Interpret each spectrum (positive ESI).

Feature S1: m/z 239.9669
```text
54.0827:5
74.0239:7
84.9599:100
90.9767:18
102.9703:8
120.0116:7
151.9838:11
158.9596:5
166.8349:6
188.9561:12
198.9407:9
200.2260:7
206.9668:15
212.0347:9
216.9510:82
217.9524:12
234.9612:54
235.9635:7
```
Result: Likely inorganic or metal-containing ion. Elutes at 0.2 min.

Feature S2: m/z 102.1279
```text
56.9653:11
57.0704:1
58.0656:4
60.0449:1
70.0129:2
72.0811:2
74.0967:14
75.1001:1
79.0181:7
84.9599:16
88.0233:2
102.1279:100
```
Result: Likely formula C6H15N ([M+H]+, ion C6H16N+). Elutes at 0.2 min.

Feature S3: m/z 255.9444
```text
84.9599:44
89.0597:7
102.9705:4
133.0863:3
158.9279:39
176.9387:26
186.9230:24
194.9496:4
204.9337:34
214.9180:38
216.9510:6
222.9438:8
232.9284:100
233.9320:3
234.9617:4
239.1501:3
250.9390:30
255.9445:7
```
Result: Likely inorganic or metal-containing ion. Elutes at 0.2 min.

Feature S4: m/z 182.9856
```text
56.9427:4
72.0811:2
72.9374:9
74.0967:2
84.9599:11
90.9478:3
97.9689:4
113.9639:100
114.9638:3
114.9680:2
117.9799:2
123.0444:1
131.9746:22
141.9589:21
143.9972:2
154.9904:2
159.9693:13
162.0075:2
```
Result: Likely inorganic or metal-containing ion. Elutes at 0.2 min.

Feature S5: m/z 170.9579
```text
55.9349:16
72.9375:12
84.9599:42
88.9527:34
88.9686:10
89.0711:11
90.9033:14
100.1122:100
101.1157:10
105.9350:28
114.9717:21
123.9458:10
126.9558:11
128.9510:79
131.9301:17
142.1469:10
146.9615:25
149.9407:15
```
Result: Likely inorganic or metal-containing ion. Elutes at 0.3 min.

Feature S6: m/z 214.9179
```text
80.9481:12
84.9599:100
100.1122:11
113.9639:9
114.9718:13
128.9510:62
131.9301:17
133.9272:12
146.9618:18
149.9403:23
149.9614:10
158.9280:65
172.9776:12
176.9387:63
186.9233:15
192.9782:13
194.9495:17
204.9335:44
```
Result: Likely inorganic or metal-containing ion. Elutes at 0.3 min.

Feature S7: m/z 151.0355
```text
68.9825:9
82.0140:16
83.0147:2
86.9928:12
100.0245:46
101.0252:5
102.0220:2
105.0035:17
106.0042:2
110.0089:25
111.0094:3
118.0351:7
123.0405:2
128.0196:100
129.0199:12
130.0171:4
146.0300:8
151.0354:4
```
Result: Reads as magnesium adduct ion (MgC5H7N2O2+). Elutes at 0.3 min.

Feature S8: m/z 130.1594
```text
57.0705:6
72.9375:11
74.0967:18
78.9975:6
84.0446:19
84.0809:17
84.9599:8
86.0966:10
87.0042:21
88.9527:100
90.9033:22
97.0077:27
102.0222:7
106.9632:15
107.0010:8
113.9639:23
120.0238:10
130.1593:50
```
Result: Ion formula probably C8H20N+. This scan alone may not settle the call. Much of the strong signal is not assigned to this ion. Elutes at 0.3 min.

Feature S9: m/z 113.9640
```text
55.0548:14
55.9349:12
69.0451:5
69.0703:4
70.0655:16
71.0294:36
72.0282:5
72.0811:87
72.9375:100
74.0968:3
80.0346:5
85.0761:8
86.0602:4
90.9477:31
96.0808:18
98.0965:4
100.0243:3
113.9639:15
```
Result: Reads as iron adduct ion (FeC2H4NO+). This scan alone may not settle the call. Elutes at 0.3 min.

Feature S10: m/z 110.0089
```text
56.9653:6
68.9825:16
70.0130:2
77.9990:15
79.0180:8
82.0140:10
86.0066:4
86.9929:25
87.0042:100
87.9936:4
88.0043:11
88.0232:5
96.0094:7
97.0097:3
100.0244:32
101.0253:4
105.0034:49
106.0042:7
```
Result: Reads as magnesium adduct ion (MgC3H4NO2+). Elutes at 0.3 min.

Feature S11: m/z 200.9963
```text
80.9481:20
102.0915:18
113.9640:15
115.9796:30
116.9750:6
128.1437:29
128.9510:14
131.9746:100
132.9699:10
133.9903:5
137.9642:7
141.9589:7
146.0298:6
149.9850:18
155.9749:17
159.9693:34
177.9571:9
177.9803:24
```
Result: Likely inorganic or metal-containing ion. Elutes at 0.3 min.

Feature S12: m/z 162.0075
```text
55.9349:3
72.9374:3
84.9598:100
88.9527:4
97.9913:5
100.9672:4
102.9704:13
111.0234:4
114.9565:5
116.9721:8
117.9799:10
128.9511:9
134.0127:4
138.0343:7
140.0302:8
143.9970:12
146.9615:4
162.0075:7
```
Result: Likely inorganic or metal-containing ion. Elutes at 0.3 min.

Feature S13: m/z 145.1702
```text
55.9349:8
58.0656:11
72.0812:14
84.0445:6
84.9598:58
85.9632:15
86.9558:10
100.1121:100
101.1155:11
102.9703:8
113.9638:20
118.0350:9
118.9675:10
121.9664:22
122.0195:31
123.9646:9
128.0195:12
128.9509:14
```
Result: Likely formula C8H20N2 ([M+H]+, ion C8H21N2+). Much of the strong signal is not assigned to this ion. Elutes at 0.3 min.

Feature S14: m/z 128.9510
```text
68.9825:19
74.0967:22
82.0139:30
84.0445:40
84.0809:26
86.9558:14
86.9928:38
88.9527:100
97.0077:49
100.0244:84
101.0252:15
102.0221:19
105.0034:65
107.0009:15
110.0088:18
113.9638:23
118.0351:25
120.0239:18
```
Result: Formula: undetermined. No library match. Elutes at 0.3 min.

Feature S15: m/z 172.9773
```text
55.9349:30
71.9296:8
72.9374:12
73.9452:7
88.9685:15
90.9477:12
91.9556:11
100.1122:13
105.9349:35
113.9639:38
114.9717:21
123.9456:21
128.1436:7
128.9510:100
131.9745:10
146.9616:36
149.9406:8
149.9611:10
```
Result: Likely inorganic or metal-containing ion. Elutes at 0.3 min.

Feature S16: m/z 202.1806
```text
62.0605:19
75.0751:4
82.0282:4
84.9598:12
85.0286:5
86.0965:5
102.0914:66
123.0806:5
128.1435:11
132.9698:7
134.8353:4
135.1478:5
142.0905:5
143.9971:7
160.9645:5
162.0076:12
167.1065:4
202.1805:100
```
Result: Tentatively 4-Hydroxy-1-(2-hydroxyethyl)-2,2,6,6-tetramethylpiperidine, CC1(C)CC(O)CC(C)(C)N1CCO (C11H23NO2, [M+H]+). Elutes at 0.3 min.
Chance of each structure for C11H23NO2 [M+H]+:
  4-Hydroxy-1-(2-hydroxyethyl)-2,2,6,6-tetramethylpiperidine, CC1(C)CC(O)CC(C)(C)N1CCO 52%
  1-(2-hydroxyethyl)-2,2,5,5-tetramethylpiperidin-4-ol, CC1(C)CN(CCO)C(C)(C)CC1O 6%
  1-hydroxy-2,2,6-trimethyl-6-propylpiperidin-4-ol, CCCC1(C)CC(O)CC(C)(C)N1O 6%
  1-(2-hydroxyethyl)-2,2,5,6-tetramethylpiperidin-4-ol, CC1C(O)CC(C)(C)N(CCO)C1C 5%
  1-(1-hydroxyethyl)-2,2,6,6-tetramethylpiperidin-4-ol, CC(O)N1C(C)(C)CC(O)CC1(C)C 4%
  not listed 27%
Peaks:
  202.1805 = C11H24NO2+ precursor
  128.1435 = C8H18N+ (loss of C3H6O2)
  102.0914 = C5H12NO+
  86.0965 = C5H12N+
  85.0286 = C4H5O2+
  62.0605 = C2H8NO+

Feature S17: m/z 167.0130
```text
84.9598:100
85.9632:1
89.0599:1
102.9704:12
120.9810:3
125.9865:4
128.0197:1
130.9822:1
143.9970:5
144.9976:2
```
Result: Likely inorganic or metal-containing ion. Elutes at 0.4 min.

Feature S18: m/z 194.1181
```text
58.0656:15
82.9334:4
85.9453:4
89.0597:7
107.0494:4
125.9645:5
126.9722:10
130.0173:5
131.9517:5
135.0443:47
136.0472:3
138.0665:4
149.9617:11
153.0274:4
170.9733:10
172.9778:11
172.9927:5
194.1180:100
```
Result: Ion formula probably C11H16NO2+. Elutes at 0.4 min.
Chance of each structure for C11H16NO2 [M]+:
  (3-carboxyphenyl)methyl-trimethylazanium, C[N+](C)(C)Cc1cccc(C(=O)O)c1 39%
  (4-carboxyphenyl)methyl-trimethylazanium, C[N+](C)(C)Cc1ccc(C(=O)O)cc1 5%
  not listed 56%
Peaks:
  194.1180 = C11H16NO2+ precursor
  135.0443 = C8H7O2+ (loss of C3H9N)
  107.0494 = C7H7O+ (loss of C4H9NO)
  58.0656 = C3H8N+

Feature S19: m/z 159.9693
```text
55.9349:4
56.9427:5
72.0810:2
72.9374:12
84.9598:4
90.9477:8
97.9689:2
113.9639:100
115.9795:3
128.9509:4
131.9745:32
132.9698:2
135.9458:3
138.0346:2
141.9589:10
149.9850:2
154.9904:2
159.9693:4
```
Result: Likely inorganic or metal-containing ion. Elutes at 0.4 min.

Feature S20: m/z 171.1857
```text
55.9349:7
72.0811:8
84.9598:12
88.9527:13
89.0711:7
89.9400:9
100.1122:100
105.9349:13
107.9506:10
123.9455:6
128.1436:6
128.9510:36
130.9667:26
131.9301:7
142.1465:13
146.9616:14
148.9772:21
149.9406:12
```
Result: Likely formula C10H22N2 ([M+H]+, ion C10H23N2+). Much of the strong signal is not assigned to this ion. Elutes at 0.5 min.

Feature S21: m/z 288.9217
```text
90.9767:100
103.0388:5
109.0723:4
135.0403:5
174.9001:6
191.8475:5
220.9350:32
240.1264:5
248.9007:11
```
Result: Likely inorganic or metal-containing ion. Elutes at 0.5 min.

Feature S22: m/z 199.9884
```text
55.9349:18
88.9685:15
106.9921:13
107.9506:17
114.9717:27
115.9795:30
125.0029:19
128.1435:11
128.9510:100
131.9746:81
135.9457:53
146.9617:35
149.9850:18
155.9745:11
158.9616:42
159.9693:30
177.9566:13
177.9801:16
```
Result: Likely inorganic or metal-containing ion. Elutes at 0.5 min.

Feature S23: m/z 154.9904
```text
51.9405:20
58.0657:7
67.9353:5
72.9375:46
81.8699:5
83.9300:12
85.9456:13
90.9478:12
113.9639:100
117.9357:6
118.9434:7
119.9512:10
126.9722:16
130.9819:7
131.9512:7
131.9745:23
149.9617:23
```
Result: Likely inorganic or metal-containing ion. Elutes at 0.6 min.

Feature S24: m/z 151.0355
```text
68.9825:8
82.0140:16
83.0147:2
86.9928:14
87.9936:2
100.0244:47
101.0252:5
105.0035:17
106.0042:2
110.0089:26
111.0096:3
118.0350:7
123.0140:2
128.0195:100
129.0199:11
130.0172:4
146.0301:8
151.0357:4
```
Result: Reads as magnesium adduct ion (MgC5H7N2O2+). Elutes at 0.6 min.

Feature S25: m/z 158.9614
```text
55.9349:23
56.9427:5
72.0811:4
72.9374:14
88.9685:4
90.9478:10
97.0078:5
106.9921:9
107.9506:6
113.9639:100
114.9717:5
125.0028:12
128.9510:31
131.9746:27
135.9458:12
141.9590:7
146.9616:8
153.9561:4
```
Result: Likely inorganic or metal-containing ion. Elutes at 0.6 min.

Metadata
Mass spectrometer: Q Exactive
Sample metadata: run type: blank
Data set: U19 T1000 Serum Untargeted Metabolomics
Tags: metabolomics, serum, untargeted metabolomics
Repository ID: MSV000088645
